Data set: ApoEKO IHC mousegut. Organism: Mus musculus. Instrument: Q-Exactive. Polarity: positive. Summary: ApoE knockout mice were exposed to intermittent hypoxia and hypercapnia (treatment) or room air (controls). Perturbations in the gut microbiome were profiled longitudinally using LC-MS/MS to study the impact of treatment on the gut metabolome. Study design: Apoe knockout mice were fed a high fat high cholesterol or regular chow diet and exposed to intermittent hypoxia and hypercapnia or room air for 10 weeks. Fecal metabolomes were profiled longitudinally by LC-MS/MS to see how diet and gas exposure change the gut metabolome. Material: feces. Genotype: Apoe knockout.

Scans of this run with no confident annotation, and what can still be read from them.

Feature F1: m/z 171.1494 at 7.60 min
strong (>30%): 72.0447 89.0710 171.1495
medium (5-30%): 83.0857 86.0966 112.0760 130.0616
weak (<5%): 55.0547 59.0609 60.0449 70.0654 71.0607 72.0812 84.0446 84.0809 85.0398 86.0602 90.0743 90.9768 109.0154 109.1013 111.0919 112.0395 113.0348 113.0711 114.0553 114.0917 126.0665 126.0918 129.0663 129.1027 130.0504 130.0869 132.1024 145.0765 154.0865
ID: Likely formula C9H18N2O ([M+H]+, ion C9H19N2O+).
Ranked candidates for C9H18N2O [M+H]+: 3-Cyclohexyl-1,1-dimethylurea, CN(C)C(=O)NC1CCCCC1 45% | none of these 55%
Peaks: 55.0547 C4H7+ | 59.0609 C2H7N2+ | 70.0654 C4H8N+ | 72.0447 C3H6NO+ loss of C6H13N | 83.0857 C6H11+ loss of C3H8N2O | 84.0446 C4H6NO+ loss of C5H13N | 86.0966 C5H12N+ loss of C4H7NO | 89.0710 C3H9N2O+ loss of C6H10 | 112.0760 C6H10NO+ loss of C3H9N | 129.1027 C6H13N2O+ loss of C3H6 | 171.1495 precursor

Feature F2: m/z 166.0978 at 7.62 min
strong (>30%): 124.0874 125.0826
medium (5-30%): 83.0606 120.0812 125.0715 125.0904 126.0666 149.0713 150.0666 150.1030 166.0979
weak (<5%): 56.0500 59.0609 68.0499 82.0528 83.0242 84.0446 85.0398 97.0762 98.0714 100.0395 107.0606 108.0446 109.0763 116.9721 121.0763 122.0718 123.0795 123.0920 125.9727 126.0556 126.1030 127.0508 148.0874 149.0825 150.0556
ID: Likely formula C8H11N3O ([M+H]+, ion C8H12N3O+).
Ranked candidates for C8H11N3O [M+H]+: N-(2,5-dimethylpyrimidin-4-yl)acetamide, CC(=O)Nc1nc(C)ncc1C (in silico) 9% | CC(=O)Nc1cnc(C)nc1C (in silico) 4% | CC(=O)Nc1nc(C)cnc1C (in silico) 4% | none of these 83%
Peaks: 83.0606 C4H7N2+ loss of C4H5NO | 124.0874 C6H10N3+ loss of C2H2O | 125.0715 C6H9N2O+ loss of C2H3N | 126.0666 C5H8N3O+ loss of C3H4 | 148.0874 C8H10N3+ loss of H2O | 149.0713 C8H9N2O+ loss of NH3 | 150.0666 C7H8N3O+ loss of CH4 | 166.0979 precursor

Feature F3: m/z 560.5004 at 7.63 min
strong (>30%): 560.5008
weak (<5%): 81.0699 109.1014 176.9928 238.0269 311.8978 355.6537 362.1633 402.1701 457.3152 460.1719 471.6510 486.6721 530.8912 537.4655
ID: Tentative composition C34H67NNaO3+. This scan alone may not settle the call.

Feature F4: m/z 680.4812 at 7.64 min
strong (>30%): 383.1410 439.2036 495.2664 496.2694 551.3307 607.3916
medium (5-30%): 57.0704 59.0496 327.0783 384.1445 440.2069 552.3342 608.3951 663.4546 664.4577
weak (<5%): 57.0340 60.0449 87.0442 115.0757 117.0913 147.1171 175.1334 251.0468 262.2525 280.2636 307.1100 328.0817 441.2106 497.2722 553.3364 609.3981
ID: [M+NH4]+ of C42H63O4P, probably Tris(2,4-di-tert-butylphenyl)phosphate, CC(C)(C)c1ccc(OP(=O)(Oc2ccc(C(C)(C)C)cc2C(C)(C)C)Oc2ccc(C(C)(C)C)cc2C(C)(C)C)c(C(C)(C)C)c1. Likely class: Organic phosphoric acids and derivatives.
Ranked candidates for C42H63O4P [M+NH4]+: Tris(2,4-di-tert-butylphenyl)phosphate, CC(C)(C)c1ccc(OP(=O)(Oc2ccc(C(C)(C)C)cc2C(C)(C)C)Oc2ccc(C(C)(C)C)cc2C(C)(C)C)c(C(C)(C)C)c1 75% | none of these 25%
Peaks: 57.0704 C4H9+ from *C(C)(C)C | 59.0496 C3H7O+ | 327.0783 C18H16O4P+ | 383.1410 C22H24O4P+ | 439.2036 C26H32O4P+ | 495.2664 C30H40O4P+ | 551.3307 C34H48O4P+ | 607.3916 C38H56O4P+ loss of C4H11N | 663.4546 C42H64O4P+ loss of NH3

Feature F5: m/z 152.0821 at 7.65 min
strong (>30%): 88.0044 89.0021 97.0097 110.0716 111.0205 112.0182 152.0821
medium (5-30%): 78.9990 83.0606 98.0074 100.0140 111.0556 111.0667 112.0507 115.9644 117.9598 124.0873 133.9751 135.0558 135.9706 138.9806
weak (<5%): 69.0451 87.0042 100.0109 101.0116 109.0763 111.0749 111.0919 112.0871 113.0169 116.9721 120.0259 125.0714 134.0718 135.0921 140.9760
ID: Composition C7H10N3O+; not identified further. This scan alone may not settle the call. Some main peaks are unassigned, so the spectrum may be mixed.

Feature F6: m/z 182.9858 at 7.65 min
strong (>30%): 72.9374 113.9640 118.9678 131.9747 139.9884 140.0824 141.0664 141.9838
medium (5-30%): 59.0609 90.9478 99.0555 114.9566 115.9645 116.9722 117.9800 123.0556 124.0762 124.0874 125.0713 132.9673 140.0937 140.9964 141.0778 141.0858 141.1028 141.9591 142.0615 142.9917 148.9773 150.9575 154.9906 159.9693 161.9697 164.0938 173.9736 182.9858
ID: Reads as inorganic or metal-containing ion. This scan alone may not settle the call.

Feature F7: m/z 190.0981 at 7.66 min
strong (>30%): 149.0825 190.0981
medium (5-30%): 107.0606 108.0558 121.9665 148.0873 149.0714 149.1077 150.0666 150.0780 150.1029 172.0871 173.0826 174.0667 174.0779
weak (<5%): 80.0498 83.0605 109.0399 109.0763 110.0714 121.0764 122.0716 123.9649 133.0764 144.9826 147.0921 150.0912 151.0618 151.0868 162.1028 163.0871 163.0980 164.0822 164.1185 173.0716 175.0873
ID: Composition C10H12N3O+; not identified further. This scan alone may not settle the call.
Peaks: 80.0498 C5H6N+ | 83.0605 C4H7N2+ | 107.0606 C6H7N2+ loss of C4H5NO | 108.0558 C5H6N3+ loss of C5H6O | 109.0399 C5H5N2O+ loss of C5H7N | 109.0763 C6H9N2+ loss of C4H3NO | 110.0714 C5H8N3+ loss of C5H4O | 121.0764 C7H9N2+ loss of C3H3NO | 122.0716 C6H8N3+ loss of C4H4O | 133.0764 C8H9N2+ loss of C2H3NO | 147.0921 C9H11N2+ loss of HNCO | 148.0873 C8H10N3+ loss of C2H2O | 149.0714 C8H9N2O+ loss of C2H3N | 150.0666 C7H8N3O+ loss of C3H4 | 150.0912 C9H12NO+ loss of CN2 | 151.0868 C8H11N2O+ loss of C2HN | 162.1028 C9H12N3+ loss of CO | 163.0871 C9H11N2O+ loss of HCN | 164.0822 C8H10N3O+ loss of C2H2 | 172.0871 C10H10N3+ loss of H2O | 173.0716 C10H9N2O+ loss of NH3 | 174.0667 C9H8N3O+ loss of CH4 | 190.0981 precursor

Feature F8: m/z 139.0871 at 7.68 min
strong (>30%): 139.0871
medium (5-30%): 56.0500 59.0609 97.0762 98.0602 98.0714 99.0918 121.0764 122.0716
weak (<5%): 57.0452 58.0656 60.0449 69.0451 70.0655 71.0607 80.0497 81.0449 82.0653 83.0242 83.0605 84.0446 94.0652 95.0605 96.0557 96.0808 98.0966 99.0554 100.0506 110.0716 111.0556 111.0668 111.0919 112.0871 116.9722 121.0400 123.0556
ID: Tentative composition C7H11N2O+.
Peaks: 56.0500 C3H6N+ loss of C4H5NO | 57.0452 C2H5N2+ loss of C5H6O | 59.0609 C2H7N2+ loss of C5H4O | 69.0451 C3H5N2+ loss of C4H6O | 70.0655 C4H8N+ loss of C3H3NO | 71.0607 C3H7N2+ loss of C4H4O | 80.0497 C5H6N+ loss of C2H5NO | 81.0449 C4H5N2+ loss of C3H6O | 82.0653 C5H8N+ loss of C2H3NO | 83.0242 C3H3N2O+ loss of C4H8 | 83.0605 C4H7N2+ loss of C3H4O | 84.0446 C4H6NO+ loss of C3H5N | 94.0652 C6H8N+ loss of CH3NO | 95.0605 C5H7N2+ loss of C2H4O | 97.0762 C5H9N2+ loss of C2H2O | 98.0602 C5H8NO+ loss of C2H3N | 99.0554 C4H7N2O+ loss of C3H4 | 111.0556 C5H7N2O+ loss of C2H4 | 111.0919 C6H11N2+ loss of CO | 121.0764 C7H9N2+ loss of H2O | 123.0556 C6H7N2O+ loss of CH4 | 139.0871 precursor

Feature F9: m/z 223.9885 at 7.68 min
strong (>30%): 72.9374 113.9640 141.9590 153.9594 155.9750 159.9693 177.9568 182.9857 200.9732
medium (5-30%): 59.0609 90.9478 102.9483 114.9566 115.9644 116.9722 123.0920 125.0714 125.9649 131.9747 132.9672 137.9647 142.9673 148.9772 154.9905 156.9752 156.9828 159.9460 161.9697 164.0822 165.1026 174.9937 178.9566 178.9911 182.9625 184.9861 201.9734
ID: Reads as inorganic or metal-containing ion.

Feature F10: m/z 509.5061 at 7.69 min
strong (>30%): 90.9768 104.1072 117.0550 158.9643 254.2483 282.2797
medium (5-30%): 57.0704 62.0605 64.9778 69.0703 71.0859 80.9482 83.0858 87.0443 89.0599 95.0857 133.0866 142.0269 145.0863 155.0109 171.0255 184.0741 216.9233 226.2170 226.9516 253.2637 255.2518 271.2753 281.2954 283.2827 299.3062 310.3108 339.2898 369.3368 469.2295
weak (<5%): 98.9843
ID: Tentative composition C32H65N2O2+. This scan alone may not settle the call. Some main peaks are unassigned, so the spectrum may be mixed.

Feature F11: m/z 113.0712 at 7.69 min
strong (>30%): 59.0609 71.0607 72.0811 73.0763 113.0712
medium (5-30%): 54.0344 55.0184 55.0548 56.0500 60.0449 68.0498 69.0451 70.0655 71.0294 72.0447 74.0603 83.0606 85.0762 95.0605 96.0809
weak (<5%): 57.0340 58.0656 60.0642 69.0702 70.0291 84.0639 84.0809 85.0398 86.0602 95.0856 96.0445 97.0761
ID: Likely formula C5H8N2O ([M+H]+, ion C5H9N2O+).
Ranked candidates for C5H8N2O [M+H]+: 2-methyl-4,5-dihydro-1H-pyrimidin-6-one, CC1=NCCC(=O)N1 18% | N-(1-aminoethylidene)prop-2-enamide, C=CC(=O)N=C(C)N 4% | 6-Methyl-2,3,4,5-tetrahydropyridazin-3-one, CC1=NNC(=O)CC1 4% | none of these 74%
Peaks: 54.0344 C3H4N+ loss of C2H5NO | 55.0184 C3H3O+ loss of C2H6N2 | 55.0548 C4H7+ loss of CH2N2O | 56.0500 C3H6N+ loss of C2H3NO | 58.0656 C3H8N+ loss of C2HNO | 59.0609 C2H7N2+ loss of C3H2O | 60.0449 C2H6NO+ loss of C3H3N | 68.0498 C4H6N+ loss of CH3NO | 69.0451 C3H5N2+ loss of C2H4O | 70.0655 C4H8N+ loss of HNCO | 71.0607 C3H7N2+ loss of C2H2O | 72.0447 C3H6NO+ loss of C2H3N | 74.0603 C3H8NO+ loss of C2HN | 83.0606 C4H7N2+ loss of CH2O | 85.0762 C4H9N2+ loss of CO | 95.0605 C5H7N2+ loss of H2O | 96.0445 C5H6NO+ loss of NH3 | 113.0712 precursor

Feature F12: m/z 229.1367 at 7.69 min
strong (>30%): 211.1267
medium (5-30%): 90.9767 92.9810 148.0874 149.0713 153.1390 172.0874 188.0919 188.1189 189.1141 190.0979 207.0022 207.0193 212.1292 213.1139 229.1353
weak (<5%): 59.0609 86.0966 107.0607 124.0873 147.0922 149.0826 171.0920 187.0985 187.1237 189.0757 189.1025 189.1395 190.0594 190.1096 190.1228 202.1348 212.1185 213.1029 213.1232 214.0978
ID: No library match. Candidate ion formulas, none certain: C11H21N2OS+ 0.16. Mass differences fit H2O to 211.1267. By mass alone: 153.1390 C9H17N2+.

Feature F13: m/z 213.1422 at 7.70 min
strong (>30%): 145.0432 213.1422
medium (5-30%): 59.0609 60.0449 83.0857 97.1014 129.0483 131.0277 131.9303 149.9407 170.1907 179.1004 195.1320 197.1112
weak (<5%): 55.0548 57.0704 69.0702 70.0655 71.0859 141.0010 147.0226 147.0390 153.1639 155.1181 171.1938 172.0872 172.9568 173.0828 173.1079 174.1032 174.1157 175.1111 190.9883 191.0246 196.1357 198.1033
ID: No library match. Formula: undetermined. Mass differences fit H2O to 195.1320. By mass alone: 153.1639 C11H21+, 97.1014 C7H13+, 83.0857 C6H11+, 71.0859 C5H11+, 70.0655 C4H8N+, 69.0702 C5H9+, 59.0609 C2H7N2+, 57.0704 C4H9+, 55.0548 C4H7+.

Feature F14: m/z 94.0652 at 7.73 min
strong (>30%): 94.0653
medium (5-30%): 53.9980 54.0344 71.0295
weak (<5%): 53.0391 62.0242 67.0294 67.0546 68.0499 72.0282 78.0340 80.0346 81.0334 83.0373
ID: Tentative composition C6H8N+.

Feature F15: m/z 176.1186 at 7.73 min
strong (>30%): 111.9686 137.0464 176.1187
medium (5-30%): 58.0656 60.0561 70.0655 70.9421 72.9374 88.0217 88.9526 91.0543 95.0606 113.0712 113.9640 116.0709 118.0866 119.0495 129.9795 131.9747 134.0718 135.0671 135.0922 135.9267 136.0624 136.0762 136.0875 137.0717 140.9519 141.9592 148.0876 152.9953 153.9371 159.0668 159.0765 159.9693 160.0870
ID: Composition C10H14N3+; not identified further. This scan alone may not settle the call. Some main peaks are unassigned, so the spectrum may be mixed.

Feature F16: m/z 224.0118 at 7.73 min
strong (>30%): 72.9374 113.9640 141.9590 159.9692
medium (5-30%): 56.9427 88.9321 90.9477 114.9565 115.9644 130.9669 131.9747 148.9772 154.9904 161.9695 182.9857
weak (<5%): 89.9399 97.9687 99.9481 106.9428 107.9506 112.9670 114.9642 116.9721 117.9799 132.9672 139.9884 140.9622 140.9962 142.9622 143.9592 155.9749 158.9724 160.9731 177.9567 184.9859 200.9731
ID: Reads as inorganic or metal-containing ion.
